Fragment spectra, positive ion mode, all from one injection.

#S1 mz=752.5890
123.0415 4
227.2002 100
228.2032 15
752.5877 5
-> [M+NH4]+ of C40H78O11; a weak lead is CCCCCCCCCCCC(=O)OCCOCCOCCOCCOCCOCCOCCOCCOC(=O)CCCCCCCCCCC or something close to it. It comes off at 9.8 min.
Ranked candidates for C40H78O11 [M+NH4]+: CCCCCCCCCCCC(=O)OCCOCCOCCOCCOCCOCCOCCOCCOC(=O)CCCCCCCCCCC: 65%; not listed: 35%
Peak formulas, by exact mass: 752.5877: C40H82NO11+ (precursor); 227.2002: C14H27O2+

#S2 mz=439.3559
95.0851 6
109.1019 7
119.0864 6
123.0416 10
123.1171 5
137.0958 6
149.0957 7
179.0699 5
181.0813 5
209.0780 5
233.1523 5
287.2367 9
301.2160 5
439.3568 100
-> Best ion formula, uncertain: C30H47O2+. It comes off at 9.0 min.

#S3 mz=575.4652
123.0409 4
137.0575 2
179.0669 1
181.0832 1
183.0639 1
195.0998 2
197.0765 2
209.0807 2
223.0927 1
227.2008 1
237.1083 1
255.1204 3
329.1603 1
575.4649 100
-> No confident formula. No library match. It comes off at 10.7 min.

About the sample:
Sample origin: Homo sapiens
Mass spectrometer: maXis
Sample: material: infant stool; clinical group: preterm infant; method: C18 RP-UHPLC, positive mode, Bruker maXis
Project: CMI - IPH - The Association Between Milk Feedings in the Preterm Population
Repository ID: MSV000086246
